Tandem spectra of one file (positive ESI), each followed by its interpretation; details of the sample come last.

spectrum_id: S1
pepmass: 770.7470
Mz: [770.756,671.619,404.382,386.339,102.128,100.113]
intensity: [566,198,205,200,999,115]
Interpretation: Fragments with one fitting formula: 102.128 C6H16N+, 100.113 C6H14N+. RT = 742 s

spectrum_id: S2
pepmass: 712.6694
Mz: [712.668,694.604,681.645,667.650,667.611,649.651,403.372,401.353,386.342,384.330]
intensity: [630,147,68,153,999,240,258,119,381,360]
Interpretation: Precursor loses CH3NO to 667.650, C2H7N to 667.611. RT = 711 s

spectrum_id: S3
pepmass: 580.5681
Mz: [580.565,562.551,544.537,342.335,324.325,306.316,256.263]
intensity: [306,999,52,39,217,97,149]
ion: ["precursor","C37H72NO2+ (H2O lost)",null,null,"C21H42NO+","C21H40N+","C16H34NO+"]
Interpretation: Tentatively the lipid Cer 37:1;O2 (C37H73NO3, [M+H]+). RT = 707 s

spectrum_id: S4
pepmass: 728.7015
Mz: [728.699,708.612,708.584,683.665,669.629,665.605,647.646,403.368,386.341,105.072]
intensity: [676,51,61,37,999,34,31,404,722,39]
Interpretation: Precursor loses C3H9N to 669.629. Ranked ion formulas (unconfirmed): C47H90N3O2+ (score 0.39, explains 79%). RT = 745 s

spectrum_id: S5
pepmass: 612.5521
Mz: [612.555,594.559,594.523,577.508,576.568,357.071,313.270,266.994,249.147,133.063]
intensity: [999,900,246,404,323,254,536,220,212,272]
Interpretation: Ion formula probably C37H74NO5+. This scan alone may not settle the call. RT = 717 s

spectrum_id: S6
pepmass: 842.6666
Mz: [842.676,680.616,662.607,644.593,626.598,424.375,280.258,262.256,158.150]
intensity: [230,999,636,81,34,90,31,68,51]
ion: ["precursor","C42H82NO5+ (C6H10O5 lost)","C42H80NO4+ (C6H12O6 lost)","C42H78NO3+ (C6H14O7 lost)",null,"C26H50NO3+",null,null,null]
Interpretation: Tentatively the lipid HexCer 42:2;O4 (C48H91NO10, [M+H]+). RT = 710 s

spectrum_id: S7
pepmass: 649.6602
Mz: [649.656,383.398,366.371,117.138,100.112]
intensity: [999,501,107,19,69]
ion: ["precursor","C24H51N2O+","C24H48NO+",null,"C6H14N+"]
Interpretation: [M+H]+ of C42H84N2O2; a weak lead is N-[6-(octadecanoylamino)hexyl]octadecanamide, CCCCCCCCCCCCCCCCCC(=O)NCCCCCCNC(=O)CCCCCCCCCCCCCCCCC or something close to it. RT = 745 s.
Candidates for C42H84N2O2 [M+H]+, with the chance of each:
- N-[6-(octadecanoylamino)hexyl]octadecanamide, CCCCCCCCCCCCCCCCCC(=O)NCCCCCCNC(=O)CCCCCCCCCCCCCCCCC 0.63
- other 0.37

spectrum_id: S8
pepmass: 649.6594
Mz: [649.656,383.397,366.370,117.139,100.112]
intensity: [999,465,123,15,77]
ion: ["precursor","C24H51N2O+","C24H48NO+",null,"C6H14N+"]
Interpretation: [M+H]+ of C42H84N2O2; a weak lead is N-[6-(octadecanoylamino)hexyl]octadecanamide, CCCCCCCCCCCCCCCCCC(=O)NCCCCCCNC(=O)CCCCCCCCCCCCCCCCC or something close to it. RT = 748 s.
Candidates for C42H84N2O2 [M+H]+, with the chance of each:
- N-[6-(octadecanoylamino)hexyl]octadecanamide, CCCCCCCCCCCCCCCCCC(=O)NCCCCCCNC(=O)CCCCCCCCCCCCCCCCC 0.63
- other 0.37

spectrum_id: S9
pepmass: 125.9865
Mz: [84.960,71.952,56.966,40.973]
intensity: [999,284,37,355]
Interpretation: Reads as inorganic or metal-containing ion. RT = 848 s

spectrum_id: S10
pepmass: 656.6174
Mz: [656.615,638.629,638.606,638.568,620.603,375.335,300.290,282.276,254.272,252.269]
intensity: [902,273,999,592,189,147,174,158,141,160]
ion: ["precursor",null,"C40H80NO4+ (H2O lost)",null,"C40H78NO3+ (2 H2O lost)",null,"C18H38NO2+",null,null,"C17H34N+"]
Interpretation: Tentatively the lipid Cer 40:0;O4 (C40H81NO5, [M+H]+). RT = 760 s

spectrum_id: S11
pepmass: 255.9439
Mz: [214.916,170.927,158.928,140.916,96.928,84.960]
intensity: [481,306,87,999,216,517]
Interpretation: Reads as inorganic or metal-containing ion. RT = 848 s

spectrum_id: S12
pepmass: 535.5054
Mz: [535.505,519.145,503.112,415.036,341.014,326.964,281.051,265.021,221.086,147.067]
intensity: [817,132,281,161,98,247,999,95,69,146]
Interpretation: Reads as siloxane background ion. RT = 757 s

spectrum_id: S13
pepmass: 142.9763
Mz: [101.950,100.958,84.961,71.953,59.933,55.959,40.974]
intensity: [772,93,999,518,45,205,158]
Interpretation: Reads as inorganic or metal-containing ion. RT = 848 s

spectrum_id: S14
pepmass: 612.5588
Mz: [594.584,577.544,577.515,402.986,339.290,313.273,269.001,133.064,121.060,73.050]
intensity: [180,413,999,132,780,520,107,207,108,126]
ion: [null,null,"C37H69O4+ (H2O + NH3 lost)",null,"C21H39O3+","C19H37O3+",null,"C9H9O+",null,null]
Interpretation: Ion formula probably C37H74NO5+. Class: Glycerolipids. RT = 723 s

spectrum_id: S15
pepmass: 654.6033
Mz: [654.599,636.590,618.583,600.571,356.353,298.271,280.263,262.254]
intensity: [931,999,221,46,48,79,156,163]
ion: ["precursor","C40H78NO4+ (H2O lost)","C40H76NO3+ (2 H2O lost)","C40H74NO2+ (3 H2O lost)","C22H46NO2+",null,"C18H34NO+","C18H32N+"]
Interpretation: Likely the lipid Cer 40:1;O4 (C40H79NO5, [M+H]+). This scan alone may not settle the call. RT = 736 s

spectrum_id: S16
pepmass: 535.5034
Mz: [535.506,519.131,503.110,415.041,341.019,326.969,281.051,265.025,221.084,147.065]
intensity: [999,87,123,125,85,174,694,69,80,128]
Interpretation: Reads as siloxane background ion. RT = 753 s

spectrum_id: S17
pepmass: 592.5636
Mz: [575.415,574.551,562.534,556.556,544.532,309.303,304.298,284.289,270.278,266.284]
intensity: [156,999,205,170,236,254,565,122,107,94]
ion: [null,"C38H72NO2+ (H2O lost)",null,null,null,null,"C21H38N+",null,"C17H36NO+","C18H36N+"]
Interpretation: Ion formula probably C38H74NO3+. RT = 714 s

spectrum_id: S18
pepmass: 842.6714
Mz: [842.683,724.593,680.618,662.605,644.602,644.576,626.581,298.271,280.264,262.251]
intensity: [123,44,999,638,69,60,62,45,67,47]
ion: [null,null,"C42H82NO5+ (C6H10O5 lost)","C42H80NO4+ (C6H12O6 lost)","C42H78NO3+ (C6H14O7 lost)",null,null,null,"C18H34NO+",null]
Interpretation: Tentatively the lipid HexCer 42:2;O4 (C48H91NO10, [M+H]+). RT = 703 s

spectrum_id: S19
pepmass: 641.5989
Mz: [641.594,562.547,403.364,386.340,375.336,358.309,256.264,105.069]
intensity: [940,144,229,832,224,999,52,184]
ion: ["precursor",null,null,"C26H44NO+","C24H43N2O+","C24H40NO+","C16H34NO+","C8H9+"]
Interpretation: C42H77N2O2+; most likely C42H76N2O2 as [M+H]+. No structure assigned. RT = 707 s.
Candidates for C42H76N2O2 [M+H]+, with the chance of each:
- CCCCCCCCCCCCCCCCCC(=O)NCc1cccc(CNC(=O)CCCCCCCCCCCCCCC)c1 (in silico) 0.21
- other 0.79

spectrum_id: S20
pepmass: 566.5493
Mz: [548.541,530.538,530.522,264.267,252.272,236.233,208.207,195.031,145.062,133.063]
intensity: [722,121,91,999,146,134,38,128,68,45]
ion: ["C36H70NO2+ (H2O lost)",null,null,"C18H34N+",null,null,null,null,null,null]
Interpretation: Tentatively the lipid Cer 36:1;O2 (C36H71NO3, [M+H]+). RT = 714 s

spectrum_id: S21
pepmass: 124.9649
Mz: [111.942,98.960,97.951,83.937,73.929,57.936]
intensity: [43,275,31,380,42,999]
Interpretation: Reads as inorganic or metal-containing ion. RT = 849 s

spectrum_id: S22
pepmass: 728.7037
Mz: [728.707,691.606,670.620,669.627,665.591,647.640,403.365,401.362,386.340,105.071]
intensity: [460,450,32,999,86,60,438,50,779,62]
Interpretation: Precursor loses C3H9N to 669.627. Fragments with one fitting formula: 105.071 C8H9+. RT = 742 s

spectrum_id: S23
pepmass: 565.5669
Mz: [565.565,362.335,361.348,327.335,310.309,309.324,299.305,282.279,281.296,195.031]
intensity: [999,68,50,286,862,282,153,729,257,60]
ion: ["precursor",null,null,"C20H43N2O+","C20H40NO+","C20H41N2+","C18H39N2O+","C18H36NO+","C18H37N2+",null]
Interpretation: [M+H]+ of C36H72N2O2; probably N-[2-(hexadecanoylamino)ethyl]octadecanamide, CCCCCCCCCCCCCCCCCC(=O)NCCNC(=O)CCCCCCCCCCCCCCC or a near isomer. Class: Fatty Acyls. RT = 725 s.
Candidates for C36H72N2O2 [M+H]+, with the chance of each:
- N-[2-(hexadecanoylamino)ethyl]octadecanamide, CCCCCCCCCCCCCCCCCC(=O)NCCNC(=O)CCCCCCCCCCCCCCC 0.73
- other 0.27

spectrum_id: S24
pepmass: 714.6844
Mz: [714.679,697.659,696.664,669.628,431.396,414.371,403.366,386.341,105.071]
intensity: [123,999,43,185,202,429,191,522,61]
ion: [null,"C46H85N2O2+ (NH3 lost)",null,"C44H81N2O2+ (C2H7N lost)","C28H51N2O+","C28H48NO+","C26H47N2O+","C26H44NO+","C8H9+"]
Interpretation: C46H88N3O2+; most likely C46H84N2O2 as [M+NH4]+. No structure assigned. RT = 785 s.
Candidates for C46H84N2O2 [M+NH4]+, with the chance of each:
- CCCCCCCCCCCCCCCCCCCC(=O)NCc1cccc(CNC(=O)CCCCCCCCCCCCCCCCC)c1 (in silico) 0.16
- other 0.84

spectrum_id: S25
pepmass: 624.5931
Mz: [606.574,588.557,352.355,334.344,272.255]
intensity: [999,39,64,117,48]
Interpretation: Ion formula probably C39H78NO4+. This scan alone may not settle the call. RT = 735 s

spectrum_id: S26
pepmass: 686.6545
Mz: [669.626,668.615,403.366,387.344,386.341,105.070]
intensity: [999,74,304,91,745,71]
ion: ["C44H81N2O2+ (NH3 lost)",null,"C26H47N2O+",null,"C26H44NO+","C8H9+"]
Interpretation: C44H84N3O2+; most likely C44H80N2O2 as [M+NH4]+. No structure assigned. RT = 745 s.
Candidates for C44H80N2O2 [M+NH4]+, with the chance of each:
- CCCCCCCCCCCCCCCCCC(=O)NCc1cccc(CNC(=O)CCCCCCCCCCCCCCCCC)c1 0.48
- CCCCCCCCCCCCCCCCCC(=O)NCc1ccc(CNC(=O)CCCCCCCCCCCCCCCCC)cc1 0.03
- other 0.49

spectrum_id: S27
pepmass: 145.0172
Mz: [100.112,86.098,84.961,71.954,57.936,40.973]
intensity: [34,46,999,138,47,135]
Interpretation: Reads as inorganic or metal-containing ion. RT = 848 s

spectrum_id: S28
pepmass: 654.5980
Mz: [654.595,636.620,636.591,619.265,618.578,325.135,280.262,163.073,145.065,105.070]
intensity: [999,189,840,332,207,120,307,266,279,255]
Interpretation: Precursor loses H2O to 636.591, 2 H2O to 618.578. RT = 729 s

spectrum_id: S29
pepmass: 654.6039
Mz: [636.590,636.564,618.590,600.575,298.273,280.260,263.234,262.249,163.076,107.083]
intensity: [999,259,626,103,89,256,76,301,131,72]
ion: ["C40H78NO4+ (H2O lost)",null,null,"C40H74NO2+ (3 H2O lost)","C18H36NO2+",null,null,null,"C10H11O2+",null]
Interpretation: Tentatively the lipid Cer 40:1;O4 (C40H79NO5, [M+H]+). This scan alone may not settle the call. RT = 733 s

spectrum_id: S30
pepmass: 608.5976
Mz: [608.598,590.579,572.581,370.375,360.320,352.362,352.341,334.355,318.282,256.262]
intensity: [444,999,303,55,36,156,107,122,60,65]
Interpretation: Ion formula probably C39H78NO3+. This scan alone may not settle the call. RT = 743 s

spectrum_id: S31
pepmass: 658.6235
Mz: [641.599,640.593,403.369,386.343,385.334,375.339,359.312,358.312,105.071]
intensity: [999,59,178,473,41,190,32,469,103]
ion: ["C42H77N2O2+ (NH3 lost)",null,"C26H47N2O+","C26H44NO+",null,"C24H43N2O+",null,"C24H40NO+","C8H9+"]
Interpretation: Ion formula probably C42H80N3O2+. RT = 706 s.
Candidates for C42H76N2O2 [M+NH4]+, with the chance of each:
- CCCCCCCCCCCCCCCCCC(=O)NCc1cccc(CNC(=O)CCCCCCCCCCCCCCC)c1 (in silico) 0.20
- other 0.80

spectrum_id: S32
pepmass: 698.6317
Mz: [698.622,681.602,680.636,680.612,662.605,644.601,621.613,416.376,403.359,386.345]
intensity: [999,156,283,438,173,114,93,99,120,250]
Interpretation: Precursor loses NH3 to 681.602, 3 H2O to 644.601. RT = 744 s

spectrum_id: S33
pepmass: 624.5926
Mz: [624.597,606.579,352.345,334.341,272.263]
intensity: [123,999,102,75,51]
ion: ["precursor","C39H76NO3+ (H2O lost)",null,null,null]
Interpretation: Tentatively the lipid Cer 39:1;O3 (C39H77NO4, [M+H]+). RT = 732 s

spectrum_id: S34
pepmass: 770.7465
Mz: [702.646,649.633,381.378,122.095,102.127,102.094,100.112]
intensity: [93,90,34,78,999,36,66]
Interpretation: Fragments with one fitting formula: 102.127 C6H16N+, 100.112 C6H14N+. RT = 744 s

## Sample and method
Source given for the study: unidentified soil organisms
Acquired on: TripleTOF 5600
Method: positive mode, TripleTOF 5600
Material: soil
Data set: Nitrogen deposition soil samples
